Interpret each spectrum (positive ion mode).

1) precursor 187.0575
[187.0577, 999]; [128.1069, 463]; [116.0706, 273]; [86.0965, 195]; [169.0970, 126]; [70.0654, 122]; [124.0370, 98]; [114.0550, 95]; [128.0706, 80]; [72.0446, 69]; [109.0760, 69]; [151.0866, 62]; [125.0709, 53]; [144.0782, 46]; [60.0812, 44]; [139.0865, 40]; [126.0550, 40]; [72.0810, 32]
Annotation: Small ions: 114.0550 C5H8NO2+. Elutes at 0.3 min.

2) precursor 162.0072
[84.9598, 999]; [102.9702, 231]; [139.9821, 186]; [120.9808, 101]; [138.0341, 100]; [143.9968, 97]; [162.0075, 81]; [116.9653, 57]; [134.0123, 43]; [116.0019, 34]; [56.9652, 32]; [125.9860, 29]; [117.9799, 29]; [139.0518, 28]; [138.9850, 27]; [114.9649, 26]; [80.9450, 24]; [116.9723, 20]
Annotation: Likely metal adduct ion. Elutes at 0.2 min.

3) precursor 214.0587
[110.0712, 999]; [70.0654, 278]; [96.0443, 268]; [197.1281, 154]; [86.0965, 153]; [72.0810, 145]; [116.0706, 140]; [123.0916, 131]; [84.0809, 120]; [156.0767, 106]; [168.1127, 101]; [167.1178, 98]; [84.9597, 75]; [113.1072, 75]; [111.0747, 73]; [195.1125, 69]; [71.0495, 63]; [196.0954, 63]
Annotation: Ion formula probably C9H9N3NaO2+. This ion alone may not settle the call. Elutes at 0.3 min.

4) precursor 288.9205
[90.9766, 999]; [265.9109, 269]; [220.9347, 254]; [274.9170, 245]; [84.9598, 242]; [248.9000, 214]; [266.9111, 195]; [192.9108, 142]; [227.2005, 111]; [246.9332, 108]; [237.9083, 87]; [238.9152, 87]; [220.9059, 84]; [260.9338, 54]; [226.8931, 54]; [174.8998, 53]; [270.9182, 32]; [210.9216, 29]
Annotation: Likely inorganic or metal-containing ion. Elutes at 0.2 min.

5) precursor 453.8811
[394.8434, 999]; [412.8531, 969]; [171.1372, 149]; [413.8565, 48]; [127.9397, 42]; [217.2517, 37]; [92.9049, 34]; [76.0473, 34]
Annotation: Likely inorganic or metal-containing ion. Elutes at 0.2 min.

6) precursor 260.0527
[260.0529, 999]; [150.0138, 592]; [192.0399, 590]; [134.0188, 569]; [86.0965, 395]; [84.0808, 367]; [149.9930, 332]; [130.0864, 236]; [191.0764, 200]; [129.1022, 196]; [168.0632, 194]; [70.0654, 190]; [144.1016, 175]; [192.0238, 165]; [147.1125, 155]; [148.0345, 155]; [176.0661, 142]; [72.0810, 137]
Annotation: Ion formula probably C8H15KNO6+. This ion alone may not settle the call. Elutes at 0.3 min.

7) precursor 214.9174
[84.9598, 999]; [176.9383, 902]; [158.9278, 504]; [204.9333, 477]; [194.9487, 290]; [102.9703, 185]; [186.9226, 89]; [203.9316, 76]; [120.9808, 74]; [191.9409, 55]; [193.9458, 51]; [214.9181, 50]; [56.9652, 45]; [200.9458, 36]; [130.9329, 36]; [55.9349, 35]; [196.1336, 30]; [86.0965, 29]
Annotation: Likely inorganic or metal-containing ion. Elutes at 0.2 min.

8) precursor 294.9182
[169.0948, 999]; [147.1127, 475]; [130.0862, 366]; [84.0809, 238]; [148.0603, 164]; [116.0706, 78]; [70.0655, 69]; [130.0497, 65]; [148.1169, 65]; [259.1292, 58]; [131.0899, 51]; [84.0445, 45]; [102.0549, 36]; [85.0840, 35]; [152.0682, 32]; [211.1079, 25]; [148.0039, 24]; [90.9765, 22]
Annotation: Likely inorganic or metal-containing ion. A better scan would help confirm this. Elutes at 0.2 min.

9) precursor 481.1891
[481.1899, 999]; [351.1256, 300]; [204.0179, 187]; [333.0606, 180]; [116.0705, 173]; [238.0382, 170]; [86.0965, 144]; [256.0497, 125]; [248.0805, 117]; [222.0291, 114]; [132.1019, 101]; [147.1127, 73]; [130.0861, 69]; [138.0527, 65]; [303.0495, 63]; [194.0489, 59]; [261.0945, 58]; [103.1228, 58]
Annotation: Small ions: 147.1127 C6H15N2O2+, 116.0705 C5H10NO2+, 103.1228 C5H15N2+, 86.0965 C5H12N+. Elutes at 0.3 min.

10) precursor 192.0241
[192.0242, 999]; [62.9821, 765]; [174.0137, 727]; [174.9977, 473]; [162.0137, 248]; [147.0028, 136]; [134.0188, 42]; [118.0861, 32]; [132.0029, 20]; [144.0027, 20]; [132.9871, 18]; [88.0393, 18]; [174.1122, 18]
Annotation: Mass differences fit NH3 to 174.9977, H2O to 174.0137, CH2O to 162.0137, C5H7NO3 to 62.9821. Elutes at 0.3 min.

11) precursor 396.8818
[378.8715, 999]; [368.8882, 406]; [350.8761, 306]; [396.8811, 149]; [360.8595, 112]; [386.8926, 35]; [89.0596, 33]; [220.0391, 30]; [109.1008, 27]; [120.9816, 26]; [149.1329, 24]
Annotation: Likely inorganic or metal-containing ion. Elutes at 0.2 min.

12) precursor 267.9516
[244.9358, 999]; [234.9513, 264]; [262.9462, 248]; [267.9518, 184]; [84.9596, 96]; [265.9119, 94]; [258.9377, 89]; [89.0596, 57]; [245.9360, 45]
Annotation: Likely inorganic or metal-containing ion. Elutes at 0.2 min.

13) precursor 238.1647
[86.0965, 999] <C5H12N+>; [132.1019, 628] <C6H14NO2+>; [103.1229, 234]; [84.0808, 116] <C5H10N+>; [146.0601, 80]; [170.0299, 78]; [72.0810, 73] <C4H10N+>; [136.0757, 67] <C8H10NO+>; [193.1336, 60]; [130.0863, 55] <C6H12NO2+>; [220.0977, 49]; [136.0618, 46]; [89.0597, 43] <C4H9O2+>; [109.0759, 41]; [110.0600, 38]; [166.0860, 36]; [124.0756, 36]; [192.1024, 34]
Annotation: Ion formula probably C10H24NO5+. This ion alone may not settle the call. Elutes at 0.4 min.

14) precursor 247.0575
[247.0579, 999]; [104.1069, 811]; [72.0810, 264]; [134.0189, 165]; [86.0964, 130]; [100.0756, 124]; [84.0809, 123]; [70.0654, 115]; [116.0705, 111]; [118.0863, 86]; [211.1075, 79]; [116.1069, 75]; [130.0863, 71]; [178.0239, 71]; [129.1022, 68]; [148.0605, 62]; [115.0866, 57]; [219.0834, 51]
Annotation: Formula candidates: C9H15N2O2S2+ (score 0.10, explains 82%). Small ions: 118.0863 C5H12NO2+, 116.0705 C5H10NO2+, 115.0866 C5H11N2O+, 86.0964 C5H12N+, 84.0809 C5H10N+, 72.0810 C4H10N+, 70.0654 C4H8N+. Elutes at 0.3 min.

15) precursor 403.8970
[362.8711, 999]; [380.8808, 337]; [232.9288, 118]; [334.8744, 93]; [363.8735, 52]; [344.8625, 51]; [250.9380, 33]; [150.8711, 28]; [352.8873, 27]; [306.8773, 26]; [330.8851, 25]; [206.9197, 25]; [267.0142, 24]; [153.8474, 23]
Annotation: Likely inorganic or metal-containing ion. Elutes at 0.2 min.

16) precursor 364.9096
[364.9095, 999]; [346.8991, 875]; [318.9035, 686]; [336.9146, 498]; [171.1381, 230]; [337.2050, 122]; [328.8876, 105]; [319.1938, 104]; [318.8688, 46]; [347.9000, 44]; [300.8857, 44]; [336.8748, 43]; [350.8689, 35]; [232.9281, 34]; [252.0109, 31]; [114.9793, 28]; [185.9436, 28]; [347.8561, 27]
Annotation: Likely inorganic or metal-containing ion. Elutes at 0.2 min.

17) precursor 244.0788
[244.0790, 999] <precursor>; [134.0188, 263]; [176.0658, 215]; [226.0686, 195] <C8H13NNaO5+ (H2O lost)>; [176.0084, 99]; [100.0757, 64] <C5H10NO+>; [84.0809, 63] <C5H10N+>; [114.0913, 59] <C6H12NO+>; [200.0682, 52]; [70.0654, 30] <C4H8N+>; [143.0315, 29] <C4H8NaO4+>; [124.0369, 21] <C4H7NNaO2+>; [160.0343, 21]; [116.0705, 19] <C5H10NO2+>; [141.0479, 18]; [148.0365, 16]; [144.1017, 14]; [110.0712, 14]
Annotation: Ion C8H15NNaO6+, likely [M+Na]+ of C8H15NO6; structure open. Class: Organooxygen compounds. A better scan would help confirm this. Elutes at 0.3 min.
Structure candidates for C8H15NO6 [M+Na]+, most likely first: CN(C=O)C1C(O)OC(CO)C(O)C1O 27% | N-Acetyl-D-Mannosamine, CC(=O)NC(C=O)C(O)C(O)C(O)CO 19% | N-acetylglucosamine, CC(=O)NC1C(O)OC(CO)C(O)C1O 10% | none of these 44%

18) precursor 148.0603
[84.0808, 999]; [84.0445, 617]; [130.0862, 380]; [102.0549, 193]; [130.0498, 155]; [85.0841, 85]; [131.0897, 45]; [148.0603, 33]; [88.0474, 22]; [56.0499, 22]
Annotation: Composition C5H10NO4+; not identified further. Elutes at 0.3 min.

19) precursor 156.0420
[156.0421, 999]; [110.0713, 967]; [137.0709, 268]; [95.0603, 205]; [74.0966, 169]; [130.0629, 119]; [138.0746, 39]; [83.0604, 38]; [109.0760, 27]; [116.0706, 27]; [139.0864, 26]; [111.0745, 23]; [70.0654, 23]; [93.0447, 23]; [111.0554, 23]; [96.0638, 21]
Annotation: Ion formula probably C3H11NO4P+. This spectrum alone may not be enough to confirm it. Much of the strong signal is not assigned to this ion. Elutes at 0.3 min.

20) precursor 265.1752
[122.0712, 999]; [84.0808, 850] <C5H10N+>; [86.0965, 818] <C5H12N+>; [265.1755, 421] <precursor>; [212.1280, 410] <C11H18NO3+ (2 H2O + NH3 lost)>; [229.1543, 292] <C11H21N2O3+ (2 H2O lost)>; [200.1279, 281] <C10H18NO3+ (CH7NO2 lost)>; [181.1334, 265] <C10H17N2O+ (CH8O4 lost)>; [144.0477, 259]; [246.1334, 226]; [247.1651, 202] <C11H23N2O4+ (H2O lost)>; [228.1230, 176]; [103.1229, 165] <C5H15N2+>; [164.1068, 158] <C10H14NO+>; [116.0705, 133] <C5H10NO2+>; [230.1388, 119] <C11H20NO4+ (H2O + NH3 lost)>; [132.1019, 77] <C6H14NO2+>; [194.1174, 69] <C11H16NO2+ (H9NO3 lost)>
Annotation: Ion C11H25N2O5+, likely [M+H]+ of C11H24N2O5; structure open. Elutes at 0.3 min.
Structure candidates for C11H24N2O5 [M+H]+, most likely first: NCCCCCNCC(=O)C(O)C(O)C(O)CO (in silico) 11% | NCCCCCNC(C=O)C(O)C(O)C(O)CO (in silico) 3% | none of these 86%

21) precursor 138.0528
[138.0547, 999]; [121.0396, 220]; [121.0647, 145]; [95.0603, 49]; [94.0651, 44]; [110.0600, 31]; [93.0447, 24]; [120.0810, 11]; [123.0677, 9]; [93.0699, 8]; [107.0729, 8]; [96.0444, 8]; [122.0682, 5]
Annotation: Small ions: 93.0447 C5H5N2+. Elutes at 0.3 min.

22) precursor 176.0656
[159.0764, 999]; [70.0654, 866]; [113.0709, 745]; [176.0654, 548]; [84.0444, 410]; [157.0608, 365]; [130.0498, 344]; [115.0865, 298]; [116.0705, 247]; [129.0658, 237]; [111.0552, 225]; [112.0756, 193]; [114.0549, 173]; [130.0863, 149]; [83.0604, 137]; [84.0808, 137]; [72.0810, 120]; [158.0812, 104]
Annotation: Small ions: 130.0498 C5H8NO3+, 129.0658 C5H9N2O2+, 113.0709 C5H9N2O+, 111.0552 C5H7N2O+. Elutes at 0.3 min.

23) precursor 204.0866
[84.0808, 999] <C5H10N+>; [126.0549, 897] <C6H8NO2+ (C2H6O3 lost)>; [200.9739, 867]; [130.0862, 655] <C6H12NO2+ (C2H2O3 lost)>; [138.0549, 559] <C7H8NO2+ (CH6O3 lost)>; [84.0444, 484] <C4H6NO+>; [142.0863, 356] <C7H12NO2+ (CH2O3 lost)>; [144.0653, 257] <C6H10NO3+ (C2H4O2 lost)>; [116.0706, 205] <C5H10NO2+ (C3H4O3 lost)>; [70.0654, 195] <C4H8N+>; [60.0448, 190] <C2H6NO+>; [199.9554, 182]; [191.9686, 177]; [141.1021, 163]; [84.9597, 149]; [72.0810, 136] <C4H10N+>; [186.0762, 124] <C8H12NO4+ (H2O lost)>; [56.9653, 90]
Annotation: [M+H-H2O]+ of C8H15NO6; a weak lead is N-acetylglucosamine, CC(=O)NC1C(O)OC(CO)C(O)C1O or something close to it. Elutes at 0.2 min.
Structure candidates, most likely first: N-acetylglucosamine, CC(=O)NC1C(O)OC(CO)C(O)C1O as [M+H-H2O]+ 36% | CC1=NC2C(O1)OC(CO)C(O)C2O as [M+H]+ 7% | N-Acetyl-D-Mannosamine, CC(=O)NC(C=O)C(O)C(O)C(O)CO as [M+H-H2O]+ 5% | none of these 52%

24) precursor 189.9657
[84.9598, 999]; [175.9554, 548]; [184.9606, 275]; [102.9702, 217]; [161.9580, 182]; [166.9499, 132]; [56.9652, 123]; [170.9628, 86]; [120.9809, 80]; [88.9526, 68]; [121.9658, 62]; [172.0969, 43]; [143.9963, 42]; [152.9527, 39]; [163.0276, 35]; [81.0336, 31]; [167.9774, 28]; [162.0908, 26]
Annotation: Likely inorganic or metal-containing ion. Elutes at 0.2 min.

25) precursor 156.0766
[110.0712, 999] <C5H8N3+ histidine immonium>; [137.0709, 206]; [95.0603, 199] <C5H7N2+ (CH3NO2 lost)>; [156.0762, 158] <precursor>; [85.0760, 40] <C4H9N2+ (C2HNO2 lost)>; [138.0747, 39]; [83.0604, 39]; [72.0810, 35]; [111.0746, 33]; [111.0552, 28]; [93.0447, 24]; [96.0634, 24]; [139.0863, 21]; [109.0760, 21]
Annotation: [M+H]+ of C6H9N3O2, probably histidine, NC(Cc1c[nH]cn1)C(=O)O. Class: Carboxylic acids and derivatives. Elutes at 0.3 min.
Structure candidates for C6H9N3O2 [M+H]+, most likely first: histidine, NC(Cc1c[nH]cn1)C(=O)O 83% | none of these 17%

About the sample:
Species: Homo sapiens
Acquired on: Q Exactive
Study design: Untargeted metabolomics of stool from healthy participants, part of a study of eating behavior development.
This injection: clinical group: healthy; material: stool; extract: ethanol-water (9:1); method: C18 RP-UHPLC, Q Exactive, positive mode
Title: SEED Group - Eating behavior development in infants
